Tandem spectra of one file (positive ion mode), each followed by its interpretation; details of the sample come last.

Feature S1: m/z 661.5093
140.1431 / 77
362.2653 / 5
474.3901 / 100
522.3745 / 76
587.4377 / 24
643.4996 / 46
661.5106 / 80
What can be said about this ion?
Precursor loses H2O to 643.4996. By mass alone: 140.1431 C9H18N+. Tentative formulas, best first: C37H70N2NaO6+ (score 0.09, explains 90%). Retention time: 10.8 min.

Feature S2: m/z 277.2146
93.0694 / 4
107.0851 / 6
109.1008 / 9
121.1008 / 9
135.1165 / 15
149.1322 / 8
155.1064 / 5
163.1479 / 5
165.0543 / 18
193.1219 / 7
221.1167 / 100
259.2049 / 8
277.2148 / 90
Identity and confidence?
Tentative composition C18H29O2+. Retention time: 10.8 min.

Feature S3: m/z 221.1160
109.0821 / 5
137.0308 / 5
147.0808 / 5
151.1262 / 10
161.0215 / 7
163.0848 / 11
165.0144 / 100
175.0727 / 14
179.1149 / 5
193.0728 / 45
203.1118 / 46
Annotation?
The ion is C13H17O3+. A better scan would help confirm this. Much of the strong signal is not assigned to this ion. Retention time: 11.0 min.

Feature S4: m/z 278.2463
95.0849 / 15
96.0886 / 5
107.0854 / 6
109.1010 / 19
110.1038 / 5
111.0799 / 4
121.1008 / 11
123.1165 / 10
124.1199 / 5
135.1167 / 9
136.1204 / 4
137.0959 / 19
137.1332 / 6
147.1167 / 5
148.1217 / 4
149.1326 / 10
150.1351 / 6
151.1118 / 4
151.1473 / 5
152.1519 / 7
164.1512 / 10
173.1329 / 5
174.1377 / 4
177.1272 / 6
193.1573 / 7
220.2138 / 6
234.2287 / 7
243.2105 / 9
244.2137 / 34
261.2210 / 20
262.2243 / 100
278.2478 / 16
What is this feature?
The ion is C18H32NO+. A better scan would help confirm this. Much of the strong signal is not assigned to this ion. Retention time: 11.0 min.

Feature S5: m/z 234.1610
93.0694 / 4 (C7H9+)
95.0850 / 7 (C7H11+)
96.0882 / 1
97.0643 / 5 (C6H9O+)
97.1006 / 11 (C7H13+)
100.0751 / 4 (C5H10NO+)
107.0851 / 6 (C8H11+)
109.1010 / 4 (C8H13+)
111.0800 / 5 (C7H11O+)
114.0910 / 7 (C6H12NO+)
121.1009 / 9 (C9H13+)
122.1036 / 2
123.1163 / 3 (C9H15+)
125.0958 / 3 (C8H13O+)
128.1066 / 5 (C7H14NO+)
135.0811 / 2
135.1166 / 7
136.1195 / 2
137.1320 / 3 (C10H17+ (C2H8ClNO lost))
139.1117 / 2
142.1221 / 3 (C8H16NO+ (C4H9Cl lost))
149.0596 / 10
149.1326 / 2
150.0624 / 3
150.1358 / 2
151.0323 / 16
152.0358 / 3
163.1478 / 24
176.1433 / 2
181.1587 / 11
187.1129 / 2
198.1848 / 16 (C12H24NO+ (HCl lost))
205.1217 / 12
206.1249 / 4
215.1428 / 2
234.1592 / 100 (precursor)
What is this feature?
Tentative composition C12H25ClNO+. A better scan would help confirm this. Retention time: 11.1 min.

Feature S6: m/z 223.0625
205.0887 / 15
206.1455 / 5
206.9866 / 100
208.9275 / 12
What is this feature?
Reads as siloxane background ion. A better scan would help confirm this. Retention time: 11.2 min.

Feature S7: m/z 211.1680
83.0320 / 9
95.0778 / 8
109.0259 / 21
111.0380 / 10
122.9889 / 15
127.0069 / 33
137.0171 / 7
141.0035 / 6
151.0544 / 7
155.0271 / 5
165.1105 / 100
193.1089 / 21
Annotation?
Tentative composition C13H23O2+. A better scan would help confirm this. Much of the strong signal is not assigned to this ion. Retention time: 11.5 min.

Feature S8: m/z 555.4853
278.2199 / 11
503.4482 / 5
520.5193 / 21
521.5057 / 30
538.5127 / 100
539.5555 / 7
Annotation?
Tentative composition C36H63N2O2+. A better scan would help confirm this. Much of the strong signal is not assigned to this ion. Retention time: 11.5 min.

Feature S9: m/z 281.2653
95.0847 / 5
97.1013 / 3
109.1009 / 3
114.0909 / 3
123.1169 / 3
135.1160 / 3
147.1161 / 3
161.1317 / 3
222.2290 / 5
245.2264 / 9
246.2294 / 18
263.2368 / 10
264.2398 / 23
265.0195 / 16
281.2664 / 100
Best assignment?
The ion is C18H34NO+. The selected precursor is its M+1 isotope peak. Retention time: 11.8 min.

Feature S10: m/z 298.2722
93.0694 / 9 (C7H9+)
95.0849 / 48 (C7H11+)
96.0879 / 13
97.0644 / 8 (C6H9O+)
97.1005 / 21 (C7H13+)
99.0798 / 16 (C6H11O+)
109.1007 / 43 (C8H13+)
110.1039 / 22
111.1161 / 19 (C8H15+)
121.1004 / 20 (C9H13+)
123.1165 / 27 (C9H15+)
125.0966 / 10 (C8H13O+)
127.1116 / 7 (C8H15O+)
133.1005 / 15 (C10H13+)
135.1159 / 20 (C10H15+)
137.1323 / 11 (C10H17+)
142.1210 / 9
147.1170 / 16 (C11H15+)
148.1195 / 15
149.1305 / 23
151.1477 / 13 (C11H19+)
161.1320 / 12 (C12H17+)
163.1476 / 19 (C12H19+)
165.1262 / 12
165.1638 / 13 (C12H21+)
167.1428 / 10 (C11H19O+)
175.1482 / 10
201.9572 / 9
245.2269 / 42
256.2618 / 12
263.2010 / 9
263.2370 / 100 (C18H31O+ (H2O + NH3 lost))
280.1635 / 7
280.2625 / 67 (C18H34NO+ (H2O lost))
281.2365 / 100
298.2735 / 58 (precursor)
Annotation?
The ion is C18H36NO2+. Retention time: 12.0 min.

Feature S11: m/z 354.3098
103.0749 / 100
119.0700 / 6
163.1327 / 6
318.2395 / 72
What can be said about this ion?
Reads as siloxane background ion. A better scan would help confirm this. Retention time: 12.2 min.

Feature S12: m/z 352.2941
93.9364 / 9
98.8592 / 7
130.0859 / 28 (C6H12NO2+)
147.1097 / 6
170.0127 / 7
175.8933 / 7
180.9170 / 8
193.0643 / 12
194.0669 / 20
199.8411 / 7
211.2475 / 8
214.8869 / 8
220.9164 / 7
223.8511 / 9
256.2064 / 8 (C18H26N+ (C2H12N2O2 lost))
270.2419 / 100 (C16H32NO2+ (C4H6N2 lost))
277.0872 / 23
278.0887 / 99
317.2399 / 9
334.2340 / 9
335.2933 / 45 (C20H37N3O+•)
340.6547 / 8
Which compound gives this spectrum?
Tentative composition C20H38N3O2+. Retention time: 12.6 min.

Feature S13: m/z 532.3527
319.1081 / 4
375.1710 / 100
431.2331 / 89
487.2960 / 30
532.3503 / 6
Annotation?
Precursor loses C2H7N to 487.2960. Tentative formulas, best first: C31H51NO4P+ (score 0.11, explains 100%). Retention time: 12.6 min.

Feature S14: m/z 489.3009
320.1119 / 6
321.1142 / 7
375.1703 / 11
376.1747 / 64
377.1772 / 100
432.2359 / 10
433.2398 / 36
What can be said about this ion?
Tentative composition C29H44O4P+. The selected precursor is its M+2 isotope peak. Retention time: 12.7 min.

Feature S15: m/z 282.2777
95.0850 / 13 (C7H11+)
97.0645 / 6 (C6H9O+)
97.1007 / 20 (C7H13+)
100.0751 / 8 (C5H10NO+)
107.0850 / 5 (C8H11+)
109.1008 / 12 (C8H13+)
111.0802 / 7 (C7H11O+)
111.1164 / 12 (C8H15+)
114.0910 / 14 (C6H12NO+)
121.1009 / 9 (C9H13+)
123.1165 / 9 (C9H15+)
125.0958 / 8 (C8H13O+)
125.1323 / 4 (C9H17+)
128.1066 / 16 (C7H14NO+)
135.1165 / 16 (C10H15+)
137.1325 / 4 (C10H17+)
139.1114 / 6 (C9H15O+)
142.1225 / 9 (C8H16NO+)
149.1320 / 13 (C11H17+)
151.1477 / 4 (C11H19+)
153.1269 / 5 (C10H17O+)
156.1382 / 6 (C9H18NO+)
163.1479 / 10
167.1427 / 4 (C11H19O+)
170.1535 / 6 (C10H20NO+)
177.1633 / 8
184.1694 / 4 (C11H22NO+ (C7H14 lost))
191.1790 / 5
212.2004 / 4 (C13H26NO+ (C5H10 lost))
226.2161 / 4 (C14H28NO+ (C4H8 lost))
246.2292 / 8
247.2425 / 33 (C18H31+ (H2O + NH3 lost))
264.2402 / 8
264.2685 / 10 (C18H34N+ (H2O lost))
265.2530 / 27 (C18H33O+ (NH3 lost))
282.2789 / 100 (precursor)
What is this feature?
A weak lead: FA 18:1 amide, C18H35NO, [M+H]+. Retention time: 12.9 min.

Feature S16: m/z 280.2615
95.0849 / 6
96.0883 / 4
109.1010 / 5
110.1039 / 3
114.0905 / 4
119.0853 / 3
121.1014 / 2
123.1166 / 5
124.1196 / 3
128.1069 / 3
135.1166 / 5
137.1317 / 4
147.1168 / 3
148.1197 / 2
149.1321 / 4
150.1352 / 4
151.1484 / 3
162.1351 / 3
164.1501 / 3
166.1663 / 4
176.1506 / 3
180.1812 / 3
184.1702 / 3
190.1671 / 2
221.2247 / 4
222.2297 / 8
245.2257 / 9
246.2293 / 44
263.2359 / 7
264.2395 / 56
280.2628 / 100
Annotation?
The ion is C18H34NO+. A better scan would help confirm this. Retention time: 13.2 min.

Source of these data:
Organism or sample type: Homo sapiens
Acquired on: LTQ Orbitrap Velos
Treatment: MERS-CoV delta35 mutant infection
Time: 3 hours
Method: lipidomics, positive mode
Material: Calu-3 2B4 cells
Dataset: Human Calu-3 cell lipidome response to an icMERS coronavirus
